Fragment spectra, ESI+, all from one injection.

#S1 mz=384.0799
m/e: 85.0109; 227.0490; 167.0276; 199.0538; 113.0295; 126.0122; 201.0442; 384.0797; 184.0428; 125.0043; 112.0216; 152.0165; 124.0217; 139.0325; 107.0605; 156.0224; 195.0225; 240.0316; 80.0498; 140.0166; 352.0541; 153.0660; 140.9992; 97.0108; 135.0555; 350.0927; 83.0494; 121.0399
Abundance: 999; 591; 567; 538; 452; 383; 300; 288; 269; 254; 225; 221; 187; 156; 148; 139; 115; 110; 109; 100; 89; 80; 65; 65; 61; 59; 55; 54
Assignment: Likely formula C14H17N5O4S2 ([M+H]+, ion C14H18N5O4S2+). Elutes at 2.6 min.
Annotated peaks: 384.0797 C14H18N5O4S2+ precursor | 352.0541 C13H14N5O3S2+ (loss of CH4O) | 350.0927 C14H16N5O4S+ (loss of H2S) | 240.0316 C8H8N4O3S+• | 227.0490 C9H11N2O3S+ (loss of C5H7N3OS) | 199.0538 C8H11N2O2S+ (loss of C6H7N3O2S) | 195.0225 C8H7N2O2S+ (loss of C6H11N3O2S) | 184.0428 C8H10NO2S+ | 167.0276 C7H7N2OS+ | 156.0224 C5H6N3OS+ | 153.0660 C7H9N2O2+ | 152.0165 C7H6NOS+ | 140.0166 C6H6NOS+ | 139.0325 C6H7N2S+ | 135.0555 C7H7N2O+ | 126.0122 C4H4N3S+ | 125.0043 C4H3N3S+• | 124.0217 C6H6NS+ | 121.0399 C6H5N2O+ | 112.0216 C5H6NS+ | 107.0605 C6H7N2+ | 97.0108 C5H5S+ | 85.0109 C4H5S+ | 83.0494 C5H7O+ | 80.0498 C5H6N+
Structure candidates for C14H17N5O4S2 [M+H]+, most likely first: 11% COCC1=CSC2C(NC(=O)C(=NOC)c3csc(N)n3)C(=O)N2C1 (in silico) | 89% other

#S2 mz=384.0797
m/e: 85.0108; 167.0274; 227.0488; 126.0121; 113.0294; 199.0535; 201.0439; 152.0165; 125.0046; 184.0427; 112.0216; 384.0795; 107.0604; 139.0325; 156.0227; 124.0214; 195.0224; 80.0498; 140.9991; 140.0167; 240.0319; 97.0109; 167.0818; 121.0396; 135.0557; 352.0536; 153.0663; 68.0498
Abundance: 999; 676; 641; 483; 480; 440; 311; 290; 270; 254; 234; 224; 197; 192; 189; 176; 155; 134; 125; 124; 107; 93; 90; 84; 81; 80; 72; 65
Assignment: Likely formula C14H17N5O4S2 ([M+H]+, ion C14H18N5O4S2+). Elutes at 2.2 min.
Annotated peaks: 384.0795 C14H18N5O4S2+ precursor | 352.0536 C13H14N5O3S2+ (loss of CH4O) | 240.0319 C10H10NO4S+ (loss of C4H8N4S) | 227.0488 C9H11N2O3S+ (loss of C5H7N3OS) | 201.0439 C6H9N4O2S+ (loss of C8H9NO2S) | 199.0535 C8H11N2O2S+ (loss of C6H7N3O2S) | 195.0224 C8H7N2O2S+ (loss of C6H11N3O2S) | 184.0427 C8H10NO2S+ | 167.0818 C8H11N2O2+ | 167.0274 C7H7N2OS+ | 156.0227 C5H6N3OS+ | 153.0663 C7H9N2O2+ | 152.0165 C7H6NOS+ | 140.9991 C4H3N3OS+• | 140.0167 C6H6NOS+ | 139.0325 C6H7N2S+ | 135.0557 C7H7N2O+ | 126.0121 C4H4N3S+ | 125.0046 C4H3N3S+• | 124.0214 C6H6NS+ | 121.0396 C6H5N2O+ | 112.0216 C5H6NS+ | 107.0604 C6H7N2+ | 97.0109 C5H5S+ | 85.0108 C4H5S+ | 80.0498 C5H6N+ | 68.0498 C4H6N+
Structure candidates for C14H17N5O4S2 [M+H]+, most likely first: 11% COCC1=CSC2C(NC(=O)C(=NOC)c3csc(N)n3)C(=O)N2C1 (in silico) | 89% other

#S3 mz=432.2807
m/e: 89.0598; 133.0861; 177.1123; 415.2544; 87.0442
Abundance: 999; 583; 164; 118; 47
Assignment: [M+NH4]+ of C18H38O10, probably Nonaethylene glycol, OCCOCCOCCOCCOCCOCCOCCOCCOCCO. Class: Organooxygen compounds. Elutes at 2.7 min.
Annotated peaks: 415.2544 C18H39O10+ (loss of NH3) | 177.1123 C8H17O4+ (*CCOCCOCCOCCO) | 133.0861 C6H13O3+ (*CCOCCOCCO) | 89.0598 C4H9O2+ (*CCOCCO) | 87.0442 C4H7O2+
Structure candidates for C18H38O10 [M+NH4]+, most likely first: 88% Nonaethylene glycol, OCCOCCOCCOCCOCCOCCOCCOCCOCCO | 12% other

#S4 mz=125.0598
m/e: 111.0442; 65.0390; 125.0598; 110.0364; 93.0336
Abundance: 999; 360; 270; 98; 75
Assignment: [M+H]+ of C7H8O2, probably Guaiacol, COc1ccccc1O. Class: Phenols. Elutes at 2.7 min.
Annotated peaks: 125.0598 C7H9O2+ precursor | 111.0442 C6H7O2+ (loss of CH2) | 93.0336 C6H5O+ (loss of CH4O) | 65.0390 C5H5+ (loss of C2H4O2)
Structure candidates for C7H8O2 [M+H]+, most likely first: 86% Guaiacol, COc1ccccc1O | 6% methyl cyclopenta-1,4-diene-1-carboxylate, COC(=O)C1=CCC=C1 | 8% other

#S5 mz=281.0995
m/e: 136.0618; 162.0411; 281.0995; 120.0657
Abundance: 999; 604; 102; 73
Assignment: Tentatively 3-hydroxy-2-(7H-purin-6-ylcarbamoylamino)butanoic acid, CC(O)C(NC(=O)Nc1ncnc2nc[nH]c12)C(=O)O (C10H12N6O4, [M+H]+). Elutes at 2.1 min.
Annotated peaks: 281.0995 C10H13N6O4+ precursor | 162.0411 C6H4N5O+ (loss of C4H9NO3) | 136.0618 C5H6N5+ (loss of C5H7NO4) | 120.0657 C4H10NO3+ (loss of C6H3N5O)
Structure candidates for C10H12N6O4 [M+H]+, most likely first: 66% 3-hydroxy-2-(7H-purin-6-ylcarbamoylamino)butanoic acid, CC(O)C(NC(=O)Nc1ncnc2nc[nH]c12)C(=O)O | 34% other

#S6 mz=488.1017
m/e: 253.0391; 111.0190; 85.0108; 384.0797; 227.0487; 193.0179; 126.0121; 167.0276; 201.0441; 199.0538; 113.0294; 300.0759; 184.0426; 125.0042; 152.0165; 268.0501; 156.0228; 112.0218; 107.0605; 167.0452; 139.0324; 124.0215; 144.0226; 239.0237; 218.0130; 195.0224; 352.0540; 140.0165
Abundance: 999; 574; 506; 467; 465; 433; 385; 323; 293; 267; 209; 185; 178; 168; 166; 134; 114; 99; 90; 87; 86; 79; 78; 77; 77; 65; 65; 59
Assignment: Likely formula C16H21N7O7S2 ([M+H]+, ion C16H22N7O7S2+). Elutes at 2.2 min.
Annotated peaks: 384.0797 C14H18N5O4S2+ (loss of C2H4N2O3) | 352.0540 C13H14N5O3S2+ (loss of C3H8N2O4) | 300.0759 C10H14N5O4S+ (loss of C6H8N2O3S) | 268.0501 C9H10N5O3S+ | 253.0391 C9H9N4O3S+ | 227.0487 C9H11N2O3S+ | 193.0179 C7H5N4OS+ | 167.0452 C7H7N2O3+ | 167.0276 C7H7N2OS+ | 156.0228 C5H6N3OS+ | 152.0165 C7H6NOS+ | 144.0226 C4H6N3OS+ | 140.0165 C6H6NOS+ | 139.0324 C6H7N2S+ | 126.0121 C4H4N3S+ | 125.0042 C4H3N3S+• | 124.0215 C6H6NS+ | 111.0190 C4H3N2O2+ | 107.0605 C6H7N2+ | 85.0108 C4H5S+

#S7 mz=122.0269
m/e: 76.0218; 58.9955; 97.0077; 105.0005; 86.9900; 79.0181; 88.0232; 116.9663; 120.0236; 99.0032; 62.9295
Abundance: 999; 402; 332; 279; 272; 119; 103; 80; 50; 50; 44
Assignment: Losses from the precursor: NH3 to 105.0005, H2O + NH3 to 86.9900, CH2O2 to 76.0218. Elutes at 2.4 min.

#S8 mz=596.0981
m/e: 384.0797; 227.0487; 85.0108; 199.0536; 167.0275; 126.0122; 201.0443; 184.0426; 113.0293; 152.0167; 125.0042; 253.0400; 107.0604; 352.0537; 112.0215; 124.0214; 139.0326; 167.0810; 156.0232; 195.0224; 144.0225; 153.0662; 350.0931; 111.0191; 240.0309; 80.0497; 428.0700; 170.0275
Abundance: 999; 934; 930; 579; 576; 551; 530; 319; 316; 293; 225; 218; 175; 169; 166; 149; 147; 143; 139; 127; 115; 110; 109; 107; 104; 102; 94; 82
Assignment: Low-mass fragments fit 153.0662 C7H9N2O2+, 111.0191 C4H3N2O2+, 107.0604 C6H7N2+, 80.0497 C5H6N+. Elutes at 2.5 min.

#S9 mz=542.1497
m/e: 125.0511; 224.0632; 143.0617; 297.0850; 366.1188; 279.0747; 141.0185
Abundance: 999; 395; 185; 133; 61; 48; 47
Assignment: Tentatively O=C(O)C1OC(OCC(c2ncncc2F)C(O)(Cn2cncn2)c2ccc(F)cc2F)C(O)C(O)C1O or a related isomer (C22H22F3N5O8, [M+H]+). Elutes at 2.8 min.
Annotated peaks: 366.1188 C17H20NO8+ (loss of C5H3F3N4) | 143.0617 C6H8FN2O+ | 125.0511 C6H6FN2+
Structure candidates for C22H22F3N5O8 [M+H]+, most likely first: 68% O=C(O)C1OC(OCC(c2ncncc2F)C(O)(Cn2cncn2)c2ccc(F)cc2F)C(O)C(O)C1O | 32% other

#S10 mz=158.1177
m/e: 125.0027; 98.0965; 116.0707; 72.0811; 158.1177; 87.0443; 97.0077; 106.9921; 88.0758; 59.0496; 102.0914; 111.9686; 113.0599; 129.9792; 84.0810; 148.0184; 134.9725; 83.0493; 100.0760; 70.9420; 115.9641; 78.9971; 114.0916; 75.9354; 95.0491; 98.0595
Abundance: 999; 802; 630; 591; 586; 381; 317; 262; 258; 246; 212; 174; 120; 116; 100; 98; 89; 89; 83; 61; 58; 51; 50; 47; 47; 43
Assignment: Ion formula probably C8H16NO2+. Elutes at 2.4 min.
Annotated peaks: 158.1177 C8H16NO2+ precursor | 116.0707 C5H10NO2+ (loss of C3H6) | 114.0916 C6H12NO+ (loss of C2H4O) | 113.0599 C6H9O2+ (loss of C2H7N) | 102.0914 C5H12NO+ (loss of C3H4O) | 100.0760 C5H10NO+ (loss of C3H6O) | 98.0965 C6H12N+ (loss of C2H4O2) | 98.0595 C5H8NO+ (loss of C3H8O) | 95.0491 C6H7O+ (loss of C2H9NO) | 88.0758 C4H10NO+ (loss of C4H6O) | 87.0443 C4H7O2+ (loss of C4H9N) | 84.0810 C5H10N+ (loss of C3H6O2) | 83.0493 C5H7O+ (loss of C3H9NO) | 72.0811 C4H10N+ (loss of C4H6O2) | 59.0496 C3H7O+ (loss of C5H9NO)

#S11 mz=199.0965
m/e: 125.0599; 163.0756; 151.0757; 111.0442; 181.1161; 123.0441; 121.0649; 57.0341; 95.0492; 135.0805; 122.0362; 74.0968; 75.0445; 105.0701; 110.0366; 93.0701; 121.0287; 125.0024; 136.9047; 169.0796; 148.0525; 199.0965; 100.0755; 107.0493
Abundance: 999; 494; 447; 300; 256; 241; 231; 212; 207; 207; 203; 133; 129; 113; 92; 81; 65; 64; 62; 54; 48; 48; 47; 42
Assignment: Tentatively Guaifenesin, COc1ccccc1OCC(O)CO (C10H14O4, [M+H]+). Class: Phenol ethers. Elutes at 2.6 min.
Annotated peaks: 199.0965 C10H15O4+ precursor | 163.0756 C10H11O2+ (loss of 2 H2O) | 151.0757 C9H11O2+ (loss of CH4O2) | 135.0805 C9H11O+ (loss of CH2O2 + H2O) | 125.0599 C7H9O2+ (loss of C3H6O2) | 123.0441 C7H7O2+ (loss of C3H8O2) | 122.0362 C7H6O2+• | 121.0649 C8H9O+ (loss of C2H6O3) | 121.0287 C7H5O2+ (loss of C3H10O2) | 111.0442 C6H7O2+ (loss of C4H8O2) | 107.0493 C7H7O+ (loss of C3H8O3) | 105.0701 C8H9+ (loss of C2H6O4) | 95.0492 C6H7O+ (loss of C4H8O3) | 93.0701 C7H9+ (loss of C3H6O4) | 75.0445 C3H7O2+ (loss of C7H8O2) | 57.0341 C3H5O+ (loss of C7H10O3)
Structure candidates for C10H14O4 [M+H]+, most likely first: 64% Guaifenesin, COc1ccccc1OCC(O)CO | 4% 1-(2-methoxyphenoxy)propane-1,1-diol, CCC(O)(O)Oc1ccccc1OC | 4% 1-(2-methoxyphenoxy)propane-1,2-diol, COc1ccccc1OC(O)C(C)O | 28% other

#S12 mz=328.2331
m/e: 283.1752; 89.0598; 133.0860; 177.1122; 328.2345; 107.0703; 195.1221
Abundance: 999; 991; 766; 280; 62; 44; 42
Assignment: Tentatively CCOCCOCCOCCOCCOCCOCCO (C14H30O7, [M+NH4]+). Class: Organooxygen compounds. Elutes at 1.9 min.
Annotated peaks: 328.2345 C14H34NO7+ precursor | 283.1752 C12H27O7+ (loss of C2H7N) | 195.1221 C8H19O5+ (loss of C6H15NO2) | 177.1122 C8H17O4+ (loss of C6H17NO3) | 133.0860 C6H13O3+ (loss of C8H21NO4) | 107.0703 C4H11O3+ | 89.0598 C4H9O2+
Structure candidates for C14H30O7 [M+NH4]+, most likely first: 63% CCOCCOCCOCCOCCOCCOCCO | 37% other

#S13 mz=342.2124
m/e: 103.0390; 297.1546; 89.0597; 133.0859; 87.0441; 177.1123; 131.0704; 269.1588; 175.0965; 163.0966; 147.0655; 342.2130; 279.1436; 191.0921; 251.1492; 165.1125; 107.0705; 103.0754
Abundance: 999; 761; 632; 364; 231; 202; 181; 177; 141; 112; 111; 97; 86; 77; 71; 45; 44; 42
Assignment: Tentatively CCOC(=O)COCCOCCOCCOCCOCCO or a related isomer (C14H28O8, [M+NH4]+). Elutes at 2.0 min.
Annotated peaks: 342.2130 C14H32NO8+ precursor | 297.1546 C12H25O8+ (loss of C2H7N) | 279.1436 C12H23O7+ (loss of C2H9NO) | 269.1588 C11H25O7+ (loss of C3H7NO) | 251.1492 C11H23O6+ (loss of C3H9NO2) | 177.1123 C8H17O4+ (loss of C6H15NO4) | 175.0965 C8H15O4+ (loss of C6H17NO4) | 165.1125 C7H17O4+ (loss of C7H15NO4) | 163.0966 C7H15O4+ (loss of C7H17NO4) | 147.0655 C6H11O4+ (loss of C8H21NO4) | 133.0859 C6H13O3+ | 131.0704 C6H11O3+ | 107.0705 C4H11O3+ | 103.0754 C5H11O2+ | 103.0390 C4H7O3+ | 89.0597 C4H9O2+ | 87.0441 C4H7O2+
Structure candidates for C14H28O8 [M+NH4]+, most likely first: 42% CCOC(=O)COCCOCCOCCOCCOCCO | 58% other

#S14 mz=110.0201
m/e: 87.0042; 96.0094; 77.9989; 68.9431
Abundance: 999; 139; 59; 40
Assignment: Reads as magnesium adduct ion (MgC2H4N3O+). Elutes at 2.3 min.

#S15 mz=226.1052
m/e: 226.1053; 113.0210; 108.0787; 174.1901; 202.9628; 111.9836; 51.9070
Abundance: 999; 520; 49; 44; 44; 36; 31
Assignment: Ion formula probably C9H17NNaO4+. Elutes at 2.7 min.
Annotated peaks: 226.1053 C9H17NNaO4+ precursor | 113.0210 C3H6NaO3+ (loss of C6H11NO) | 108.0787 C5H11NNa+ (loss of C4H6O4)

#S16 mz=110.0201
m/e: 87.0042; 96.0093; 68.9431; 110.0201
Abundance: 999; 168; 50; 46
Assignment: Reads as magnesium adduct ion (MgC2H4N3O+). Elutes at 1.5 min.

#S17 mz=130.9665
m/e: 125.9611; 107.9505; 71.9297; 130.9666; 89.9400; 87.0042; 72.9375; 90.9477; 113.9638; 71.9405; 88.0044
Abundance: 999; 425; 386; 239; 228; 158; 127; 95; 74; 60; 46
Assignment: Likely inorganic or metal-containing ion. Elutes at 2.4 min.

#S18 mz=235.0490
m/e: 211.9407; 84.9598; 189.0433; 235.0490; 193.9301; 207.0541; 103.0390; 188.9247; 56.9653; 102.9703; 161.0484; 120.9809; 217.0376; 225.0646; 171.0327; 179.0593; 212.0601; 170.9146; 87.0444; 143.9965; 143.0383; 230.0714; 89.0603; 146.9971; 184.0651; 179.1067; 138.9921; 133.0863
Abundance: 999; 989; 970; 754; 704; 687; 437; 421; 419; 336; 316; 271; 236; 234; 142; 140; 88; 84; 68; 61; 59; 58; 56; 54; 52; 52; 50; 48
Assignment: Reads as calcium adduct ion (CaC7H15O6+). Elutes at 2.0 min.

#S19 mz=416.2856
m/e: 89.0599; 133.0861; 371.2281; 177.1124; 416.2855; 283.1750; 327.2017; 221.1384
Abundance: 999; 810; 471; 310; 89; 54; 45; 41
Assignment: Likely formula C18H38O9 ([M+NH4]+, ion C18H42NO9+). Class: Organooxygen compounds. Elutes at 2.6 min.
Annotated peaks: 416.2855 C18H42NO9+ precursor | 371.2281 C16H35O9+ (loss of C2H7N) | 327.2017 C14H31O8+ (loss of C4H11NO) | 283.1750 C12H27O7+ (loss of C6H15NO2) | 221.1384 C10H21O5+ (loss of C8H21NO4) | 177.1124 C8H17O4+ | 133.0861 C6H13O3+ | 89.0599 C4H9O2+
Structure candidates for C18H38O9 [M+NH4]+, most likely first: 41% 3,6,9,12,15,18,21,24-octaoxahexacosan-1-ol, CCOCCOCCOCCOCCOCCOCCOCCOCCO | 59% other

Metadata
Sample origin: Homo sapiens
MS platform: Q Exactive
Preparation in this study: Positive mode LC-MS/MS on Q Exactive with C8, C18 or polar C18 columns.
Study design: Plasma and cerebrospinal fluid from people with HIV-associated neurocognitive disorder were analysed on a Q Exactive with three different LC columns (C8, C18, polar C18). The design is a column comparison test rather than a biological comparison.
Method: positive mode, polar C18 column, Q Exactive
Project: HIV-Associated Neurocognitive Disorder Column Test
